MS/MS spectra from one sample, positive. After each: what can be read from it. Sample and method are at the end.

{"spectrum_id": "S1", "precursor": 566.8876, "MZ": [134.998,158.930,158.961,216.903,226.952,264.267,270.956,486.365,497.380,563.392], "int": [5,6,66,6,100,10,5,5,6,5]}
Reads as inorganic or metal-containing ion. (p = 0.80). RT 9.7 min.

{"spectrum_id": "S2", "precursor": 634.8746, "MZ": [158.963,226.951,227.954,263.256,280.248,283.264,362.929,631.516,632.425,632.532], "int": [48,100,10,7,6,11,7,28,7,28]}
Reads as inorganic or metal-containing ion. A better scan would help confirm this. (p = 0.78). RT 10.3 min.

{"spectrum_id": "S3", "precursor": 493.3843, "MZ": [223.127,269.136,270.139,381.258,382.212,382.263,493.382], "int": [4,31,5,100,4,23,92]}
Ranked ion formulas (unconfirmed): C25H53N2O7+, score 0.10. RT 9.2 min.

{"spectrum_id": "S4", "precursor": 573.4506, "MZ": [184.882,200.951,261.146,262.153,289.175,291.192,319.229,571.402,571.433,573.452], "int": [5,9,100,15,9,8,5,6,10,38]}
Best ion formula, uncertain: C34H62NaO5+. A better scan would help confirm this. (p = 0.66). RT 9.2 min.
Peak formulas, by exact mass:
- 573.452 C34H62NaO5+ precursor
- 289.175 C16H26NaO3+

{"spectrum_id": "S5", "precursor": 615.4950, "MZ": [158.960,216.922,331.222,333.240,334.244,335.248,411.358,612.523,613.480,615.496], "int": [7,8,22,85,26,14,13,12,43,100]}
Ion C39H67O5+, likely [M+H]+ of C39H66O5; structure open. RT 9.8 min.

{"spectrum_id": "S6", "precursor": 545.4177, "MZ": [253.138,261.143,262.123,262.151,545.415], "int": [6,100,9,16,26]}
Ion C32H58NaO5+, likely [M+Na]+ of C32H58O5; structure open. (p = 0.85). RT 8.7 min.
Chance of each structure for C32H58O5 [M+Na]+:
- CCCCCCCCCCCCCCCCCC(=O)OC1CCC(C)C23OC(C)C(CC(O)C12C)C3O (in silico): 0.04
- CCCCCCCCCCCCCCCCCC(=O)OC1CCC(O)C2CC(=O)OC(C)CCCCC12 (in silico): 0.03
- CCCCCCCCCCCCCCCCCOC1OC2OC3(C)CCC4C(C)CCC(C1C)C24OO3 (in silico): 0.03
- none of these: 0.90
Peak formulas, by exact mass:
- 261.143 C14H22NaO3+
- 253.138 C12H22NaO4+

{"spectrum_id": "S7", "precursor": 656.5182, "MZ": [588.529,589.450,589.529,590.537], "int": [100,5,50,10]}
Reads as inorganic or metal-containing ion. (p = 0.80). RT 9.9 min.

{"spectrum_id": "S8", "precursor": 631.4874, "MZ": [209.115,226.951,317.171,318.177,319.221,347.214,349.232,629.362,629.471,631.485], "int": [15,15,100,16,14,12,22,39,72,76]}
The ion is C37H68NaO6+. A better scan would help confirm this. RT 9.3 min.

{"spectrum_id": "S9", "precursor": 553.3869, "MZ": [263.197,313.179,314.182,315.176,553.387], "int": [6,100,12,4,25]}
Ion C30H58NaO5S+, likely [M+Na]+ of C30H58O5S; structure open. (p = 0.70). RT 8.9 min.
Chance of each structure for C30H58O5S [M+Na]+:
- Didodecyl 3,3'-sulphinylbispropionate, CCCCCCCCCCCCOC(=O)CC[S+]([O-])CCC(=O)OCCCCCCCCCCCC: 0.37
- none of these: 0.63

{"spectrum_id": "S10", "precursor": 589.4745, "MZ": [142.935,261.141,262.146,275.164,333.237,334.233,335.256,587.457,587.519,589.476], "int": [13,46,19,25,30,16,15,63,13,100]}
Best ion formula, uncertain: C35H66NaO5+. A better scan would help confirm this. RT 9.4 min.

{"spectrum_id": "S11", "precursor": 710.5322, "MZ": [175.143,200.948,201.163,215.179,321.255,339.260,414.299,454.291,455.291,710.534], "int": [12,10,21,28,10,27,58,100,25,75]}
Best ion formula, uncertain: C42H73NNaO6+. Likely class: Steroids and steroid derivatives. (p = 0.74). RT 9.0 min.
Chance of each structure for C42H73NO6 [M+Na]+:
- CCCCCCCCCCCCCCCC(=O)OC1CCC2(C)C(CCC3C2CC(O)C2(C)C(C(C)CCC(=O)NCC(=O)O)CCC32)C1: 0.24
- CCCCCCCCCCCCCCCC(=O)OC1CCC2(C)C(C1)CC(O)C1C2CCC2(C)C(C(C)CCC(=O)NCC(=O)O)CCC12 (in silico): 0.08
- CCCCCCCCCCCCCCCC(=O)OC1CC2CC(O)CCC2(C)C2CCC3(C)C(C(C)CCC(=O)NCC(=O)O)CCC3C12 (in silico): 0.04
- none of these: 0.64
Peak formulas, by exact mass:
- 710.534 C42H73NNaO6+ precursor
- 454.291 C26H41NNaO4+
- 414.299 C26H40NO3+
- 215.179 C16H23+
- 201.163 C15H21+

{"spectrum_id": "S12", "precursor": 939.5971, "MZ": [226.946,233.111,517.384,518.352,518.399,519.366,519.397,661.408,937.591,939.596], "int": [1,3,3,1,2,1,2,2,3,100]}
Best ion formula, uncertain: C51H88O13P+. A better scan would help confirm this. RT 8.6 min.

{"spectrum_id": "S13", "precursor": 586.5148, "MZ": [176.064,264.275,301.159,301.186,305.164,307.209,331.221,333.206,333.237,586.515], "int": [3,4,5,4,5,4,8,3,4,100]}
Best ion formula, uncertain: C38H68NO3+. A better scan would help confirm this. RT 9.5 min.

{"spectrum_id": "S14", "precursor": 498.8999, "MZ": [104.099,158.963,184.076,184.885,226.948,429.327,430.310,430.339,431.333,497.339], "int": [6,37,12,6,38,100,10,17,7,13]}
Reads as inorganic or metal-containing ion. A better scan would help confirm this. (p = 0.73). RT 8.8 min.

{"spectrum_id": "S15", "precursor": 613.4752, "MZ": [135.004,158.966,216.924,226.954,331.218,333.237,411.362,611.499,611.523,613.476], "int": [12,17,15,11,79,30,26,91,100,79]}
Best ion formula, uncertain: C37H66NaO5+. This ion alone may not settle the call. Some main peaks are unassigned, so the spectrum may be mixed. RT 9.7 min.

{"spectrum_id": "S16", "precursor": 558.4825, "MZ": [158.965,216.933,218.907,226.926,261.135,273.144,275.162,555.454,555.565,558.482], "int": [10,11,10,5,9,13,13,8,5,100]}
Best ion formula, uncertain: C36H64NO3+. A better scan would help confirm this. RT 9.0 min.

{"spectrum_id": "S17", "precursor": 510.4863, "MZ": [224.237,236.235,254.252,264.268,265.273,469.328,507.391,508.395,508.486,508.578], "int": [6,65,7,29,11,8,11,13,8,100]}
The ion is C32H64NO3+. RT 9.0 min.

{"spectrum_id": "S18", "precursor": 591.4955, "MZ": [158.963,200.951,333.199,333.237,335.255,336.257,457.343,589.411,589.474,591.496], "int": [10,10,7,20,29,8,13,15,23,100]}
Best ion formula, uncertain: C37H67O5+. RT 9.7 min.

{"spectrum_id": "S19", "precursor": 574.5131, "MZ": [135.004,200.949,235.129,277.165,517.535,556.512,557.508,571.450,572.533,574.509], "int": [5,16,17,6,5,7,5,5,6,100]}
Best ion formula, uncertain: C35H69NNaO3+. This ion alone may not settle the call. RT 9.7 min.

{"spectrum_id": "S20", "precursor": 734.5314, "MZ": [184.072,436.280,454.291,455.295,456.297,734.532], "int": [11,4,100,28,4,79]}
Tentatively CCCCCC=CCC=CCCCCCCCC(=O)OC1CCC2(C)C(CCC3C2CC(O)C2(C)C(C(C)CCC(=O)NCC(=O)O)CCC32)C1 or a related isomer (C44H73NO6, [M+Na]+). Likely class: Steroids and steroid derivatives. (p = 0.68). RT 8.7 min.
Chance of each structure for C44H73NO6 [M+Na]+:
- CCCCCC=CCC=CCCCCCCCC(=O)OC1CCC2(C)C(CCC3C2CC(O)C2(C)C(C(C)CCC(=O)NCC(=O)O)CCC32)C1: 0.68
- CCCCCC=CCC=CCCCCCCCC(=O)OC1CC2C(CCC3CC(O)CCC32C)C2CCC(C(C)CCC(=O)NCC(=O)O)C12C (in silico): 0.04
- none of these: 0.28
Peak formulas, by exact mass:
- 734.532 C44H73NNaO6+ precursor
- 184.072 C10H11NNaO+

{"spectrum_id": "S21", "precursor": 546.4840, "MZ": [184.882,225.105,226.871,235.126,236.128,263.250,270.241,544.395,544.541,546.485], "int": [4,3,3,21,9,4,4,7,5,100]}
Best ion formula, uncertain: C35H64NO3+. A better scan would help confirm this. RT 9.2 min.

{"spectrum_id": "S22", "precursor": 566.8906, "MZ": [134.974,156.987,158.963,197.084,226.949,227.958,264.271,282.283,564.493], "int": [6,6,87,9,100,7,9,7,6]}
Reads as salt cluster ion (C8O8F12Na5+). (p = 0.86). RT 10.3 min.

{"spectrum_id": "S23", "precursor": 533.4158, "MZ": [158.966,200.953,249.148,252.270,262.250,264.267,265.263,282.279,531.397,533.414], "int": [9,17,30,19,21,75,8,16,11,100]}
Best ion formula, uncertain: C28H57N2O7+. (p = 0.56). RT 9.1 min.
Chance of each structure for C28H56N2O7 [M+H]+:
- CCCCCCCCCCCCCC=CC(O)C(CO)NC(=O)COCCOCCOCCOCCN: 0.15
- none of these: 0.85
Peak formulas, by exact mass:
- 533.414 C28H57N2O7+ precursor
- 282.279 C18H36NO+
- 265.263 C17H33N2+
- 264.267 C18H34N+
- 262.250 C18H32N+
- 249.148 C15H21O3+

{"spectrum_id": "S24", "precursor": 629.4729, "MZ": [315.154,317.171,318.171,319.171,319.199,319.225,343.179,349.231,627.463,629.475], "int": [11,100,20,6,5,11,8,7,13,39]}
Best ion formula, uncertain: C37H66NaO6+. A better scan would help confirm this. (p = 0.61). RT 9.3 min.
Peak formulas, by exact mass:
- 629.475 C37H66NaO6+ precursor
- 349.231 C19H34NaO4+
- 315.154 C17H24NaO4+

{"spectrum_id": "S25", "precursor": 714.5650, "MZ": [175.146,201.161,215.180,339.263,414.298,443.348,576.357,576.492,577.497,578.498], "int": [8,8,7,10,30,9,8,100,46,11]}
Best ion formula, uncertain: C44H76NO6+. (p = 0.52). RT 9.1 min.
Peak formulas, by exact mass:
- 576.492 C36H66NO4+
- 443.348 C29H47O3+
- 414.298 C26H40NO3+
- 215.180 C16H23+
- 175.146 C13H19+

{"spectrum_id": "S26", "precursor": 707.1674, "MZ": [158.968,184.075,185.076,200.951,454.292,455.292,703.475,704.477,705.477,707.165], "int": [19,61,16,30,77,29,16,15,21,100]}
Reads as siloxane background ion. A better scan would help confirm this. (p = 0.93). RT 8.6 min.

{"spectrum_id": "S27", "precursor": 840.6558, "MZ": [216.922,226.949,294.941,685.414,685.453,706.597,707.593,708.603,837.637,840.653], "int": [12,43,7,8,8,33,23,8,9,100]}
Best ion formula, uncertain: C48H90NO10+. A better scan would help confirm this. RT 9.8 min.

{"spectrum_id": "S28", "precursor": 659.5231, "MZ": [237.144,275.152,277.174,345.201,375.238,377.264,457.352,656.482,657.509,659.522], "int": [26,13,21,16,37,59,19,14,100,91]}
Best ion formula, uncertain: C39H72NaO6+. A better scan would help confirm this. RT 9.3 min.

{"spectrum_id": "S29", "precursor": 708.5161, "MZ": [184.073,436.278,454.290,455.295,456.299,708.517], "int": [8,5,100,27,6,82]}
Tentatively CCCCCCC=CCCCCCCCC(=O)OC1CCC2(C)C(CCC3C2CC(O)C2(C)C(C(C)CCC(=O)NCC(=O)O)CCC32)C1 or a related isomer (C42H71NO6, [M+Na]+). Likely class: Steroids and steroid derivatives. (p = 0.68). RT 8.6 min.
Chance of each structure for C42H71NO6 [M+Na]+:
- CCCCCCC=CCCCCCCCC(=O)OC1CCC2(C)C(CCC3C2CC(O)C2(C)C(C(C)CCC(=O)NCC(=O)O)CCC32)C1: 0.68
- CCCCCCC=CCCCCCCCC(=O)OC1CC2C(CCC3CC(O)CCC32C)C2CCC(C(C)CCC(=O)NCC(=O)O)C12C (in silico): 0.03
- none of these: 0.29
Peak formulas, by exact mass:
- 708.517 C42H71NNaO6+ precursor
- 436.278 C26H39NNaO3+

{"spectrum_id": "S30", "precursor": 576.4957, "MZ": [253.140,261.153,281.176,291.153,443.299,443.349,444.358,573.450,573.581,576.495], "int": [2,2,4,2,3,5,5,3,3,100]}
The ion is C34H67NNaO4+. This ion alone may not settle the call. RT 9.1 min.

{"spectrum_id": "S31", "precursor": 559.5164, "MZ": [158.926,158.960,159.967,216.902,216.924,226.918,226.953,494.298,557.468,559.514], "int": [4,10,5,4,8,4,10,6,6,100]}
Reads as inorganic or metal-containing ion. A better scan would help confirm this. (p = 0.77). RT 9.8 min.

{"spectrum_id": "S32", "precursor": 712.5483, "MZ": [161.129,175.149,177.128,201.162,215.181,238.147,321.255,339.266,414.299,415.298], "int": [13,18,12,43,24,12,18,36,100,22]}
Tentatively CCCCCC=CCC=CCCCCCCCC(=O)OC1CCC2(C)C(CCC3C2CC(O)C2(C)C(C(C)CCC(=O)NCC(=O)O)CCC32)C1 or a related isomer (C44H73NO6, [M+H]+). A better scan would help confirm this. (p = 0.64). RT 8.7 min.
Chance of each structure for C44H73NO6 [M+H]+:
- CCCCCC=CCC=CCCCCCCCC(=O)OC1CCC2(C)C(CCC3C2CC(O)C2(C)C(C(C)CCC(=O)NCC(=O)O)CCC32)C1: 0.64
- none of these: 0.36
Peak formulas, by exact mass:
- 414.299 C26H40NO3+
- 339.266 C24H35O+
- 321.255 C24H33+
- 201.162 C15H21+
- 177.128 C12H17O+

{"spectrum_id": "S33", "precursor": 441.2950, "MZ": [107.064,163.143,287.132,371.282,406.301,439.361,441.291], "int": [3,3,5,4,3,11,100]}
The ion is C26H42NaO4+. A better scan would help confirm this. RT 8.7 min.

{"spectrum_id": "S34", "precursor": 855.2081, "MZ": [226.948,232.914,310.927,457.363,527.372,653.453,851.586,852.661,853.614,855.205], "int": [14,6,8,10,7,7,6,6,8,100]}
Best ion formula, uncertain: C42H40NaO18+. A better scan would help confirm this. RT 9.3 min.

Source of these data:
Source given for the study: animalia
Instrument: maXis
Preparation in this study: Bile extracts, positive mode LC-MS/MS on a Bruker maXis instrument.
Material: bile
Method: positive mode LC-MS/MS, maXis
Study: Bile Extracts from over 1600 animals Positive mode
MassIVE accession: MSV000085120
